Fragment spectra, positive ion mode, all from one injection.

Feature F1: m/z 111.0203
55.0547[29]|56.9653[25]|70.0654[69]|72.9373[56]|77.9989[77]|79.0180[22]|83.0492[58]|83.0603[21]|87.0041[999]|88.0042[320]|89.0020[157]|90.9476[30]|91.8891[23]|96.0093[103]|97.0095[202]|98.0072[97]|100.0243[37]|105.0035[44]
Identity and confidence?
No confident formula. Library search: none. tR 5.0 min.

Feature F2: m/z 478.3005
69.0702[137] = C5H9+|74.0967[159]|79.0543[119] = C6H7+|81.0700[147] = C6H9+|86.0965[108]|91.8895[155]|95.0855[278] = C7H11+|97.0649[999] = C6H9O+|99.0440[495] = C5H7O2+|101.0597[394] = C5H9O2+|109.0649[268] = C7H9O+|109.1014[121] = C8H13+|111.0442[106] = C6H7O2+|111.0805[167] = C7H11O+|113.0599[424] = C6H9O2+|115.0755[478] = C6H11O2+|121.1013[206] = C9H13+|123.0806[478] = C8H11O+|124.0841[117]|137.0966[216] = C9H13O+|139.1122[109] = C9H15O+|169.0859[261] = C9H13O3+
Best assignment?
Ion C23H44NO9+, likely [M+NH4]+ of C23H40O9; structure open. (p = 0.82). tR 3.7 min.

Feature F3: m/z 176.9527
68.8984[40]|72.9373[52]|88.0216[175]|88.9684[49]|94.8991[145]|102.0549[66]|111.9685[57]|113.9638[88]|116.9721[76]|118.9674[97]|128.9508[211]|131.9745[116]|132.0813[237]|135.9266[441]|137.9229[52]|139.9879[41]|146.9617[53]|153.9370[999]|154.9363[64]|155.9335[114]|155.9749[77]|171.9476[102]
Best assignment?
Reads as inorganic or metal-containing ion. (p = 0.80). tR 8.4 min.

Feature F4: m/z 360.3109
55.0547[114] = C4H7+|57.0703[159] = C4H9+|67.0546[162] = C5H7+|69.0702[595] = C5H9+|80.9481[112]|81.0699[382] = C6H9+|83.0856[316] = C6H11+|85.0649[130] = C5H9O+|95.0856[573] = C7H11+|97.1012[333] = C7H13+|101.0597[345] = C5H9O2+|105.0337[258] = C7H5O+|109.1013[999] = C8H13+|110.1047[130]|111.1169[139] = C8H15+|113.0598[430] = C6H9O2+|123.1169[546] = C9H15+|137.1329[234] = C10H17+|151.1482[139] = C11H19+|153.0547[284]|163.0753[599]|227.1276[168]
Identity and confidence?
Ion C20H42NO4+, likely [M+NH4]+ of C20H38O4; structure open. (p = 0.83). tR 5.7 min.

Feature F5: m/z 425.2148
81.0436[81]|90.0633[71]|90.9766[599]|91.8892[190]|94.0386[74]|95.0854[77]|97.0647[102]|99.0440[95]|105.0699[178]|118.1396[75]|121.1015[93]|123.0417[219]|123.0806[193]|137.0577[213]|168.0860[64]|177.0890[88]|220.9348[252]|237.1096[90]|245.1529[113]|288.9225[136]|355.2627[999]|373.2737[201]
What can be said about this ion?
By mass alone: 123.0806 C8H11O+, 121.1015 C9H13+, 105.0699 C8H9+, 99.0440 C5H7O2+, 97.0647 C6H9O+, 95.0854 C7H11+. No confident formula. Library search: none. tR 4.8 min.

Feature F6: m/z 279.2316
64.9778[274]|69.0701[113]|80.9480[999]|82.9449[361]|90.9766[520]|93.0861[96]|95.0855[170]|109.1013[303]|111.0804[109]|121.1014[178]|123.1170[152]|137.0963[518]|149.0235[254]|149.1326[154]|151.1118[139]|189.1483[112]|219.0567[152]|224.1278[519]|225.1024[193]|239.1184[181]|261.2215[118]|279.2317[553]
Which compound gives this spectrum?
The ion is C18H31O2+. Much of the strong signal is not assigned to this ion. tR 5.3 min.

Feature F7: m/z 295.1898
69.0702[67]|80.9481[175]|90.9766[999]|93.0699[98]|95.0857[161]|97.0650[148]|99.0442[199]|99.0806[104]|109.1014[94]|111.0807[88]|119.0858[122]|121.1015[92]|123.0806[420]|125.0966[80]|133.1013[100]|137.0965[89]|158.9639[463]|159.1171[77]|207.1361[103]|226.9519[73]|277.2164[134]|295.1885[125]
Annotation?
Tentative composition C17H27O4+. Much of the strong signal is not assigned to this ion. tR 4.1 min.

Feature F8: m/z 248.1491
53.0392[74] = C4H5+|55.0548[151] = C4H7+|57.0340[475] = C3H5O+|59.0496[999] = C3H7O+|61.0289[153] = C2H5O2+|71.0494[552] = C4H7O+|85.0649[225] = C5H9O+|89.0597[80] = C4H9O2+|97.0648[428] = C6H9O+|99.0441[380] = C5H7O2+|101.0598[834] = C5H9O2+|113.0597[218] = C6H9O2+|114.0677[84]|120.0810[119]|121.1013[235] = C9H13+|123.0806[522] = C8H11O+|124.0874[228]|131.0704[255] = C6H11O3+|141.0912[111] = C8H13O2+|160.1121[219]|202.1230[193]|206.1176[117]
Which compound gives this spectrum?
Ion C11H22NO5+, likely [M+NH4]+ of C11H18O5; structure open. (p = 0.89). tR 3.6 min.

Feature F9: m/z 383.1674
56.0660[68]|91.8881[312]|95.0855[129] = C7H11+|97.0647[125] = C6H9O+|99.0441[111] = C5H7O2+|111.0804[120] = C7H11O+|121.0625[999] = C6H10NaO+|121.1015[73] = C9H13+|123.0418[574] = C5H8NaO2+|123.0803[68] = C8H11O+|123.1170[81] = C9H15+|125.9827[72]|135.0783[290] = C7H12NaO+|137.0576[679] = C6H10NaO2+|151.0731[86] = C7H12NaO2+|152.9397[63]|164.0814[97]|165.0526[89] = C7H10NaO3+|196.0712[102]|342.0088[71]|356.2953[74]|383.1669[80] = C17H28NaO8+ precursor
Annotation?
Ion C17H28NaO8+, likely [M+Na]+ of C17H28O8; structure open. (p = 0.84). tR 4.9 min.

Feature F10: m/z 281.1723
69.0702[497] = C5H9+|82.9449[798]|95.0853[217] = C7H11+|97.0649[270] = C6H9O+|109.0649[327] = C7H9O+|109.1012[646] = C8H13+|111.0441[354] = C6H7O2+|111.1168[215] = C8H15+|113.0599[288] = C6H9O2+|121.1014[633] = C9H13+|123.0806[784] = C8H11O+|125.0214[269] = C4H6NaO3+|125.0963[282] = C8H13O+|137.0964[358] = C9H13O+|144.9275[230]|164.9302[274]|191.1800[263]|200.2008[279]|207.1357[999] = C11H20NaO2+ (C3H6O2 lost)|234.9606[223]|263.1637[257]|281.1733[312] = C14H26NaO4+ precursor
What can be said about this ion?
Tentatively Tetradecanedioic acid, O=C(O)CCCCCCCCCCCCC(=O)O or a related isomer (C14H26O4, [M+Na]+). (p = 0.58). tR 4.1 min.
Structure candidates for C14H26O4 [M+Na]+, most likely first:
- Tetradecanedioic acid, O=C(O)CCCCCCCCCCCCC(=O)O 0.58
- not listed 0.42

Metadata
Source: Bacteroides thetatiotaomicron
Instrument: Q Exactive
Study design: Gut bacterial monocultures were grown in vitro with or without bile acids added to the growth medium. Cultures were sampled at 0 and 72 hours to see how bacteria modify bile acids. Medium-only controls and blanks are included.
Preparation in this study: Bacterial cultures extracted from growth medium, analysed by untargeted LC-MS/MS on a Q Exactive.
Time: 72 h
Material: bacterial culture
Treatment: bile acids added
Strain: G000011065 | Bacteroides thetaiotaomicron ATCC 29741
Study: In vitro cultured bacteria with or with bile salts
Keywords: Bile acids, Mono-culture
